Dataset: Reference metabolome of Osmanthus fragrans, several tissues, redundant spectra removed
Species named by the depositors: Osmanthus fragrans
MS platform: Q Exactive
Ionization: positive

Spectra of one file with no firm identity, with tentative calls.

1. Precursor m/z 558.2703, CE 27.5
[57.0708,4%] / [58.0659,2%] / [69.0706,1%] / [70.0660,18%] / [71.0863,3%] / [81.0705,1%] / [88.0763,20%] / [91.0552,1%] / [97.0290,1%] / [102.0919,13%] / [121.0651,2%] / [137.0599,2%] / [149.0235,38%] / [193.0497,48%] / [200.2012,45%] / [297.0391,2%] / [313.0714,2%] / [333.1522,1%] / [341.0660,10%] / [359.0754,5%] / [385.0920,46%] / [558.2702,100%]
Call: Formula candidates: C30H40NO9+, score 0.75. Assuming C30H40NO9+: fragments: 385.0920 C20H17O8+, 341.0660 C18H13O7+, 313.0714 C17H13O6+, 297.0391 C16H9O6+, 200.2012 C12H26NO+, 193.0497 C10H9O4+, 149.0235 C8H5O3+, 71.0863 C5H11+, 57.0708 C4H9+.

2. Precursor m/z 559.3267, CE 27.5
[67.0551,35%] = C5H7+ / [69.0343,16%] = C4H5O+ / [79.0550,20%] = C6H7+ / [81.0706,39%] = C6H9+ / [91.0549,28%] = C7H7+ / [93.0705,22%] = C7H9+ / [95.0861,31%] = C7H11+ / [98.9760,14%] / [105.0703,18%] = C8H9+ / [107.0858,14%] = C8H11+ / [109.1016,16%] = C8H13+ / [119.0495,15%] = C8H7O+ / [137.0598,24%] = C8H9O2+ / [147.0441,32%] = C9H7O2+ / [149.0598,15%] = C9H9O2+ / [151.0755,16%] = C9H11O2+ / [161.0600,17%] = C10H9O2+ / [165.0549,100%] = C9H9O3+ / [175.0756,20%] = C11H11O2+ / [203.0708,16%] = C12H11O3+ / [245.0812,33%] = C14H13O4+ / [263.0913,22%] = C14H15O5+
Call: Tentative composition C32H47O8+. Estimated probability 0.89.

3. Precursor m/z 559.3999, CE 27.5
[55.0551,30%] = C4H7+ / [67.0551,100%] = C5H7+ / [69.0706,19%] = C5H9+ / [79.0550,92%] = C6H7+ / [81.0706,78%] = C6H9+ / [83.0498,23%] = C5H7O+ / [91.0549,73%] = C7H7+ / [93.0705,90%] = C7H9+ / [95.0495,24%] = C6H7O+ / [95.0861,52%] = C7H11+ / [105.0704,50%] = C8H9+ / [107.0860,35%] = C8H11+ / [119.0855,27%] = C9H11+ / [121.1014,19%] = C9H13+ / [133.1014,18%] = C10H13+ / [147.1167,40%] = C11H15+ / [171.1170,26%] = C13H15+ / [207.1383,18%] = C13H19O2+ / [281.1755,48%] = C16H25O4+ / [335.2589,67%] = C21H35O3+ / [541.3896,88%] = C34H53O5+ loss of H2O / [559.3991,24%] = C34H55O6+ precursor
Call: Tentative composition C34H55O6+. Estimated probability 0.81.

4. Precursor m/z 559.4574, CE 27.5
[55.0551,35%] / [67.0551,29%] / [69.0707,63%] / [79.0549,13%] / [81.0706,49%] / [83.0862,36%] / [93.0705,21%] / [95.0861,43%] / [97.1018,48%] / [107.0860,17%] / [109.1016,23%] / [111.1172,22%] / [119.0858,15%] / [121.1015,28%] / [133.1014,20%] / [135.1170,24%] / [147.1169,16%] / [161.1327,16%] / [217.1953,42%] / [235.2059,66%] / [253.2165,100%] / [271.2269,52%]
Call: Fragments with one fitting formula: 161.1327 C12H17+, 147.1169 C11H15+, 135.1170 C10H15+, 133.1014 C10H13+, 121.1015 C9H13+, 119.0858 C9H11+, 111.1172 C8H15+, 109.1016 C8H13+, 107.0860 C8H11+, 97.1018 C7H13+, 95.0861 C7H11+, 93.0705 C7H9+, 83.0862 C6H11+, 81.0706 C6H9+, 79.0549 C6H7+.

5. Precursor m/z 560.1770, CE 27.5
[53.0395,2%] = C4H5+ / [91.0549,9%] = C7H7+ / [93.0705,12%] = C7H9+ / [95.0498,3%] = C6H7O+ / [103.0547,9%] = C8H7+ / [121.0652,45%] = C8H9O+ / [163.0392,2%] = C9H7O3+ / [178.0864,2%] = C10H12NO2+ / [204.0653,3%] = C11H10NO3+ / [206.0454,2%] = C10H8NO4+ / [220.0973,4%] = C12H14NO3+ / [234.0762,3%] = C12H12NO4+ / [248.0921,8%] = C13H14NO4+ / [250.0711,4%] = C12H12NO5+ / [308.1126,6%] = C15H18NO6+ / [336.1083,2%] = C16H18NO7+ / [352.1034,4%] = C16H18NO8+ / [396.1292,17%] = C18H22NO9+ loss of C9H8O3 / [408.0935,3%] = C18H18NO10+ loss of C9H12O2 / [422.1084,11%] = C19H20NO10+ loss of C8H10O2 / [440.1193,14%] = C19H22NO11+ loss of C8H8O / [560.1769,100%] = C27H30NO12+ precursor
Call: Tentative composition C27H30NO12+. Estimated probability 0.67.

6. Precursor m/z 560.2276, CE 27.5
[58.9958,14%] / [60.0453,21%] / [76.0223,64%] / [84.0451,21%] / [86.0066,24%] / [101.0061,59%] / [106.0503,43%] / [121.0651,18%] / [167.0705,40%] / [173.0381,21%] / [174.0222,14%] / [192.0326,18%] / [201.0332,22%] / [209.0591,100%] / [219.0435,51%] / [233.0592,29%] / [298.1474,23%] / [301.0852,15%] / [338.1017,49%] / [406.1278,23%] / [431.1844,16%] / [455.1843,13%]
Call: Fragments with one fitting formula: 121.0651 C8H9O+, 106.0503 C3H8NO3+, 84.0451 C4H6NO+. Possible markers: 84.0451 (glutamate or glutamine fragment).

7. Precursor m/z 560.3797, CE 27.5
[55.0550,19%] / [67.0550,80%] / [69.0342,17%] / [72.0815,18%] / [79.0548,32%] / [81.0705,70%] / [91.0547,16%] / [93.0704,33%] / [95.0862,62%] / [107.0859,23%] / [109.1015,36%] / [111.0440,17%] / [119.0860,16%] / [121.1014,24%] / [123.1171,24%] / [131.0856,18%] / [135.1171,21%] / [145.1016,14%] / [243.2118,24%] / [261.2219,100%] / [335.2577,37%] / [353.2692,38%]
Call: Fragments with one fitting formula: 145.1016 C11H13+, 135.1171 C10H15+, 131.0856 C10H11+, 123.1171 C9H15+, 121.1014 C9H13+, 119.0860 C9H11+, 111.0440 C6H7O2+, 109.1015 C8H13+, 107.0859 C8H11+, 95.0862 C7H11+, 93.0704 C7H9+, 91.0547 C7H7+, 81.0705 C6H9+, 79.0548 C6H7+, 69.0342 C4H5O+. Possible markers: 91.0547 (benzyl or tropylium).

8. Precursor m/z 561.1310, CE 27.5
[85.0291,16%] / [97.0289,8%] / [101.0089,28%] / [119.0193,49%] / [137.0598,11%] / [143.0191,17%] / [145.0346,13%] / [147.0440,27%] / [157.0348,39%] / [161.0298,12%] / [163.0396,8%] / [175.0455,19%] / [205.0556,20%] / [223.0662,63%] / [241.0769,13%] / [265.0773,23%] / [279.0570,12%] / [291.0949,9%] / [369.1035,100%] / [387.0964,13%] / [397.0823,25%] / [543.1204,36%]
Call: Neutral losses: H2O to 543.1204. Fragments with one fitting formula: 97.0289 C5H5O2+, 85.0291 C4H5O2+.

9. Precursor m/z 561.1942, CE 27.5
[69.0343,1%] = C4H5O+ / [83.0110,1%] = C2H4NaO2+ / [85.0291,4%] = C4H5O2+ / [91.0550,1%] = C7H7+ / [95.0109,1%] = C3H4NaO2+ / [96.0188,1%] / [97.0290,1%] = C5H5O2+ / [98.9759,2%] / [113.0215,2%] = C3H6NaO3+ / [119.0495,1%] = C8H7O+ / [127.0395,1%] = C6H7O3+ / [130.0501,2%] / [137.0601,1%] = C8H9O2+ / [145.0497,1%] = C6H9O4+ / [151.0396,1%] = C8H7O3+ / [165.0551,1%] = C9H9O3+ / [185.0426,4%] = C6H10NaO5+ / [201.0372,1%] = C6H10NaO6+ / [202.0602,6%] = C10H11NaO3+• / [203.0529,4%] = C6H12NaO6+ / [351.1224,1%] / [561.1947,100%] = C26H34NaO12+ precursor
Call: Tentatively COc1cc(C(OC2OC(CO)C(O)C(O)C2O)C(CO)Oc2ccc(C=CCO)cc2OC)ccc1O or a related isomer (C26H34O12, [M+Na]+). Estimated probability 0.51.
Candidates for C26H34O12 [M+Na]+, with the chance of each: COc1ccc(C(OC2OC(CO)C(O)C(O)C2O)C(CO)Oc2ccc(C=CCO)cc2OC)cc1O: 0.29; COc1cc(C(OC2OC(CO)C(O)C(O)C2O)C(CO)Oc2ccc(C=CCO)cc2OC)ccc1O: 0.15; COc1cc(C(O)C(COC2OC(CO)C(O)C(O)C2O)Oc2ccc(C=CCO)cc2OC)ccc1O: 0.08; none of these: 0.48

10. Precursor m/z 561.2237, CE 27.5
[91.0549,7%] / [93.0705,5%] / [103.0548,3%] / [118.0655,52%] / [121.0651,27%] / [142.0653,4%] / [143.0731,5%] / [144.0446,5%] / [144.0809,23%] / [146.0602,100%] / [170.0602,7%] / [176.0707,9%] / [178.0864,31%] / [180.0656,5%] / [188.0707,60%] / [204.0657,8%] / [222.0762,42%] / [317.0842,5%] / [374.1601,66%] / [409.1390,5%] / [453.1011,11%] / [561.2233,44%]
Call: Fragments with one fitting formula: 144.0809 C10H10N+, 121.0651 C8H9O+, 118.0655 C8H8N+, 91.0549 C7H7+. Formula candidates: C31H33N2O8+, score 0.45.

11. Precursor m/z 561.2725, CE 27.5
[67.0551,98%] = C5H7+ / [69.0343,48%] = C4H5O+ / [73.0292,43%] = C3H5O2+ / [79.0550,55%] = C6H7+ / [81.0342,36%] = C5H5O+ / [81.0706,94%] = C6H9+ / [85.0291,29%] = C4H5O2+ / [91.0548,41%] = C7H7+ / [93.0704,60%] = C7H9+ / [95.0861,82%] = C7H11+ / [105.0704,36%] = C8H9+ / [107.0860,39%] = C8H11+ / [109.0289,52%] = C6H5O2+ / [109.1016,45%] = C8H13+ / [111.0445,61%] = C6H7O2+ / [121.1014,30%] = C9H13+ / [127.0393,30%] = C6H7O3+ / [135.1169,27%] = C10H15+ / [191.0011,28%] = C6H7O5S+ / [261.2216,39%] = C18H29O+ / [335.2579,54%] = C21H35O3+ / [561.2731,100%] = C27H45O10S+ precursor
Call: Tentative composition C27H45O10S+. Estimated probability 0.76.

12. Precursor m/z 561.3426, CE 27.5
[67.0551,90%] = C5H7+ / [69.0707,29%] = C5H9+ / [79.0549,54%] = C6H7+ / [81.0343,29%] = C5H5O+ / [81.0706,100%] = C6H9+ / [91.0548,48%] = C7H7+ / [93.0705,70%] = C7H9+ / [95.0861,77%] = C7H11+ / [105.0702,48%] = C8H9+ / [107.0859,44%] = C8H11+ / [109.1016,40%] = C8H13+ / [119.0859,32%] = C9H11+ / [121.0652,79%] = C8H9O+ / [121.1015,36%] = C9H13+ / [123.1172,30%] = C9H15+ / [131.0857,41%] = C10H11+ / [133.1014,34%] = C10H13+ / [135.1171,29%] = C10H15+ / [261.2216,34%] = C18H29O+ / [369.2434,40%] = C24H33O3+ loss of C8H16O5 / [387.2536,67%] = C24H35O4+ loss of C8H14O4 / [405.2640,49%] = C24H37O5+ loss of C8H12O3
Call: Likely formula C32H48O8 ([M+H]+, ion C32H49O8+). Estimated probability 0.84.
Candidates for C32H48O8 [M+H]+, with the chance of each: CCC=CCC=CCC=CCCCCCCCC(=O)OCC1OC(OCCc2ccc(O)cc2)C(O)C(O)C1O (in silico): 0.13; none of these: 0.87

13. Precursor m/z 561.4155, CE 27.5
[55.0552,21%] = C4H7+ / [67.0551,73%] = C5H7+ / [69.0707,18%] = C5H9+ / [71.0500,50%] = C4H7O+ / [79.0550,60%] = C6H7+ / [81.0706,91%] = C6H9+ / [83.0862,11%] = C6H11+ / [91.0549,62%] = C7H7+ / [93.0705,60%] = C7H9+ / [95.0861,36%] = C7H11+ / [105.0704,35%] = C8H9+ / [107.0861,30%] = C8H11+ / [109.1017,16%] = C8H13+ / [121.1015,21%] = C9H13+ / [123.1172,16%] = C9H15+ / [131.0860,14%] = C10H11+ / [133.1014,27%] = C10H13+ / [135.1169,15%] = C10H15+ / [151.1119,13%] = C10H15O+ / [183.1384,19%] = C11H19O2+ / [517.3892,28%] = C32H53O5+ loss of C2H4O / [561.4160,100%] = C34H57O6+ precursor
Call: Tentative composition C34H57O6+. Estimated probability 0.59.

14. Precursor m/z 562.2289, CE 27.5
[69.0707,3%] = C5H9+ / [73.0291,2%] = C3H5O2+ / [91.0549,28%] = C7H7+ / [119.0495,12%] = C8H7O+ / [137.0599,22%] = C8H9O2+ / [160.0396,5%] = C9H6NO2+ / [162.0551,5%] = C9H8NO2+ / [178.0499,4%] = C9H8NO3+ / [192.0657,9%] = C10H10NO3+ / [194.0813,21%] = C10H12NO3+ / [220.0605,3%] = C11H10NO4+ / [292.1182,6%] = C15H18NO5+ / [306.1336,22%] = C16H20NO5+ / [308.1493,29%] = C16H22NO5+ / [334.1290,8%] = C17H20NO6+ / [350.1596,8%] = C18H24NO6+ / [352.1394,11%] = C17H22NO7+ / [366.1560,3%] = C18H24NO7+ loss of C10H12O4 / [382.1875,2%] = C19H28NO7+ loss of C9H8O4 / [394.1500,24%] = C19H24NO8+ loss of C9H12O3 / [408.1645,3%] = C17H28O11+• / [562.2288,100%] = C28H36NO11+ precursor
Call: Tentative composition C28H36NO11+. Estimated probability 0.63.

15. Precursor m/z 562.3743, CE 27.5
[67.0551,94%] = C5H7+ / [69.0343,48%] = C4H5O+ / [79.0550,79%] = C6H7+ / [81.0342,58%] = C5H5O+ / [81.0706,100%] = C6H9+ / [85.0291,36%] = C4H5O2+ / [91.0549,58%] = C7H7+ / [93.0705,82%] = C7H9+ / [95.0861,67%] = C7H11+ / [97.0288,29%] = C5H5O2+ / [105.0703,69%] = C8H9+ / [107.0860,48%] = C8H11+ / [109.1016,37%] = C8H13+ / [119.0858,39%] = C9H11+ / [121.1015,39%] = C9H13+ / [131.0856,39%] = C10H11+ / [133.1014,34%] = C10H13+ / [135.1169,29%] = C10H15+ / [145.1015,30%] = C11H13+ / [369.2426,37%] = C24H33O3+ loss of C8H19NO4 / [387.2530,30%] = C24H35O4+ loss of C8H17NO3 / [405.2643,28%] = C24H37O5+ loss of C8H15NO2
Call: Tentative composition C32H52NO7+. Estimated probability 0.63.

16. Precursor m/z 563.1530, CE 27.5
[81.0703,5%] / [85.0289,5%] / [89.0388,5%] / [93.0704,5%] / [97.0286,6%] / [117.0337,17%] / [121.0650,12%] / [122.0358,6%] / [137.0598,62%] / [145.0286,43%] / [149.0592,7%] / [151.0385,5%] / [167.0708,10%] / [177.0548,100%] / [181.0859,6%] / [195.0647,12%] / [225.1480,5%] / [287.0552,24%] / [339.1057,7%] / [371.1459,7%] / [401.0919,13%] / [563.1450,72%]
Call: Fragments with one fitting formula: 167.0708 C9H11O3+, 121.0650 C8H9O+, 97.0286 C5H5O2+, 93.0704 C7H9+, 89.0388 C7H5+, 81.0703 C6H9+.

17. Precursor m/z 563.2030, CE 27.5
[91.0549,12%] = C7H7+ / [115.0546,3%] / [117.0701,3%] / [118.0655,52%] = C8H8N+ / [119.0495,5%] = C8H7O+ / [121.0652,5%] = C8H9O+ / [137.0598,16%] = C8H9O2+ / [142.0652,4%] = C10H8N+ / [143.0731,6%] / [144.0446,4%] = C9H6NO+ / [144.0809,21%] = C10H10N+ / [146.0602,100%] = C9H8NO+ / [162.0553,3%] / [170.0604,7%] = C11H8NO+ / [176.0708,6%] = C10H10NO2+ / [178.0865,26%] = C10H12NO2+ / [188.0708,64%] = C11H10NO2+ / [204.0656,6%] = C11H10NO3+ / [222.0763,29%] = C11H12NO4+ / [376.1393,61%] = C19H22NO7+ loss of C11H9NO2 / [409.1394,2%] / [563.2026,44%] = C30H31N2O9+ precursor
Call: Likely formula C30H30N2O9 ([M+H]+, ion C30H31N2O9+). Estimated probability 0.76.

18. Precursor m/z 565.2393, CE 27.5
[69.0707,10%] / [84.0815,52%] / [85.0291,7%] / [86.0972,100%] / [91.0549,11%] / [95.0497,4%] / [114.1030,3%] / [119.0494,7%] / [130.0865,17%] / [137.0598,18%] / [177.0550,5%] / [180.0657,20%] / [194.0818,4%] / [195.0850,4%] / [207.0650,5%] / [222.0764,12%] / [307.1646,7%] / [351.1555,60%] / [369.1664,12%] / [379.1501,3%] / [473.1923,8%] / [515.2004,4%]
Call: Fragments with one fitting formula: 130.0865 C6H12NO2+, 91.0549 C7H7+, 86.0972 C5H12N+, 85.0291 C4H5O2+, 84.0815 C5H10N+. Possible markers: 86.0972 (leucine or isoleucine immonium), 84.0815 (lysine or pipecolate immonium).

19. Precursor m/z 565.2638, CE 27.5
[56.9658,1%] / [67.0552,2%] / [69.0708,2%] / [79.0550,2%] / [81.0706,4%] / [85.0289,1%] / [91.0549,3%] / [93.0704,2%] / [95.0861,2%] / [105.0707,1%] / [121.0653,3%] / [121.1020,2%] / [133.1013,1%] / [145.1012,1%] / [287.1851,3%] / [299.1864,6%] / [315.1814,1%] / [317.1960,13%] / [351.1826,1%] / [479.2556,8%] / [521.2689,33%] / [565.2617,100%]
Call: Fragments with one fitting formula: 121.0653 C8H9O+, 95.0861 C7H11+, 93.0704 C7H9+, 91.0549 C7H7+, 79.0550 C6H7+.

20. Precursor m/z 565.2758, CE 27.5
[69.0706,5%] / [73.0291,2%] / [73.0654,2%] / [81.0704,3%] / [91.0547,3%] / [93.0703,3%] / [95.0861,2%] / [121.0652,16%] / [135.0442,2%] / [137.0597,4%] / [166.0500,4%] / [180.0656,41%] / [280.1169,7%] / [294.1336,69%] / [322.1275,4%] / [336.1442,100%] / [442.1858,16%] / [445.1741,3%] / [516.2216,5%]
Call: Fragments with one fitting formula: 121.0652 C8H9O+, 69.0706 C5H9+. Formula candidates: C28H41N2O10+, score 0.48.

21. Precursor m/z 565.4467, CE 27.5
[55.0551,41%] = C4H7+ / [67.0551,78%] = C5H7+ / [69.0707,54%] = C5H9+ / [79.0550,50%] = C6H7+ / [81.0706,100%] = C6H9+ / [83.0863,24%] = C6H11+ / [91.0548,40%] = C7H7+ / [93.0705,54%] = C7H9+ / [95.0861,70%] = C7H11+ / [105.0704,29%] = C8H9+ / [107.0860,38%] = C8H11+ / [109.1017,24%] = C8H13+ / [119.0858,26%] = C9H11+ / [121.1015,48%] = C9H13+ / [133.1013,26%] = C10H13+ / [135.1170,42%] = C10H15+ / [147.1170,24%] = C11H15+ / [259.2060,21%] = C18H27O+ / [277.2164,56%] = C18H29O2+ / [295.2269,19%] = C18H31O3+ / [511.4143,25%] = C34H55O3+ loss of 3 H2O / [529.4261,26%] = C34H57O4+ loss of 2 H2O
Call: Tentative composition C34H61O6+. Estimated probability 0.74.

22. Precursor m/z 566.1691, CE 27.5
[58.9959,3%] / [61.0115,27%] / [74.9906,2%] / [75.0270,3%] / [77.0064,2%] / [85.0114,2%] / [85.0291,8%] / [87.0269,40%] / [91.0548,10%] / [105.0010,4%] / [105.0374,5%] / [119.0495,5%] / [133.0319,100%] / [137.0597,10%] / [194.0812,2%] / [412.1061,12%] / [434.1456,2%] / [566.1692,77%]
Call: Fragments with one fitting formula: 91.0548 C7H7+, 85.0291 C4H5O2+. Formula candidates: C26H32NO11S+, score 0.15.
